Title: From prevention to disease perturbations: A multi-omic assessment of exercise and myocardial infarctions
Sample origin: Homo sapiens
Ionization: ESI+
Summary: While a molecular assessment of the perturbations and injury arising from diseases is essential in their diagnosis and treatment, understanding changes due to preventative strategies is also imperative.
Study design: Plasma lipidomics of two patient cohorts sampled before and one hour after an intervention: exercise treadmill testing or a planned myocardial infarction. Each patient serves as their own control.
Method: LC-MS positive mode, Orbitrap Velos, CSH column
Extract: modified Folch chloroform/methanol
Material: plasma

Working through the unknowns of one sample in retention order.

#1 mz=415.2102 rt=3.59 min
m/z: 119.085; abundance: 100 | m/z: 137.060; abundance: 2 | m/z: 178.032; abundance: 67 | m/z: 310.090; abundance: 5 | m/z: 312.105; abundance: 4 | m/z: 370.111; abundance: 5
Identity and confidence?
The ion is C24H31O6+. Confidence 0.92.
Peaks: 119.085 = C9H11+
Chance of each structure: Schizandrin, COc1cc2c(c(OC)c1OC)-c1c(cc(OC)c(OC)c1OC)CC(C)(O)C(C)C2 as [M+H-H2O]+: 0.30 | CCc1ccc(C2OC3COC(c4ccc(CC)cc4)OC3C(C(O)CO)O2)cc1 as [M+H]+: 0.10 | Dimethyldibenzylidene sorbitol, Cc1ccc(C2OC3COC(c4ccc(C)c(C)c4)OC3C(C(O)CO)O2)cc1C as [M+H]+: 0.04 | not listed: 0.56

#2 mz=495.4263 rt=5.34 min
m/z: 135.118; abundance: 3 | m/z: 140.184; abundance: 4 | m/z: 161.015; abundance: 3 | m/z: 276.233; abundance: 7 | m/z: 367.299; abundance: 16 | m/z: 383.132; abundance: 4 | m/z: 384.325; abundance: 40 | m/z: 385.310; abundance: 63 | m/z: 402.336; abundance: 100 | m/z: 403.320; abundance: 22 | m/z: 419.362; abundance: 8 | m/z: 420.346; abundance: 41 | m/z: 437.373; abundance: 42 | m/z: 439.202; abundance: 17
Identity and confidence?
Tentative formulas, best first: C28H55N4O3+ (51% of fragment height). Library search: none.

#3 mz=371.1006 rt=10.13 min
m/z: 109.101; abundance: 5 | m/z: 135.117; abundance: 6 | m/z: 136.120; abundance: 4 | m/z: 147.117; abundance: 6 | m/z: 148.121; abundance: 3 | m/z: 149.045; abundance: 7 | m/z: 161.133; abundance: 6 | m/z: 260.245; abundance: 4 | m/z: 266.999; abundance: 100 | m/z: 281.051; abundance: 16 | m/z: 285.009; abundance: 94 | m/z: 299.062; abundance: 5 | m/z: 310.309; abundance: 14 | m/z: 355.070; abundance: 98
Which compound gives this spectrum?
Small ions: 161.133 C12H17+, 147.117 C11H15+, 135.117 C10H15+. Formula: undetermined. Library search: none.

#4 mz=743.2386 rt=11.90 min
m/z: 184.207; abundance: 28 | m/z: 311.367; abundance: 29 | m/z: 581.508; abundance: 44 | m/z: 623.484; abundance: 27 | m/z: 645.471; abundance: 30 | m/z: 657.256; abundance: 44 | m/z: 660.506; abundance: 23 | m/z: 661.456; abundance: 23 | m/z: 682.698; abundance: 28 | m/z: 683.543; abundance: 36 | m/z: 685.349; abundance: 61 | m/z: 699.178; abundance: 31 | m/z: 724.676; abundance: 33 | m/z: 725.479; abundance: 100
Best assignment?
Ion formula probably C33H43O19+. Some main peaks are unassigned, so the spectrum may be mixed.

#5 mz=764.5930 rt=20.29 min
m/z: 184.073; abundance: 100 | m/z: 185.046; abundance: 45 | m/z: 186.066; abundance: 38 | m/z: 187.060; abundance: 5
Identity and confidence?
Tentatively the lipid PE O-40:4 (C45H84NO7P, [M+H-H2O]+). Confidence 0.61.
Peaks: 185.046 = C11H7NO2+• | 184.073 = C5H15NO4P+

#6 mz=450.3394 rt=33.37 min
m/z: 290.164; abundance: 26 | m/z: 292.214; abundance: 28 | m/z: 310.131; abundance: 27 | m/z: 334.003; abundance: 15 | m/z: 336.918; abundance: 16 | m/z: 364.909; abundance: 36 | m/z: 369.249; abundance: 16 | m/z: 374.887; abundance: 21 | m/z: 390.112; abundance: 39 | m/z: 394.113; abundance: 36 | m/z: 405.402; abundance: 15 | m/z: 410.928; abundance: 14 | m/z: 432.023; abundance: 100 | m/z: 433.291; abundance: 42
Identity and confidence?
Ion formula probably C26H45N2O4+. What was isolated is the M+1 isotope of that ion.
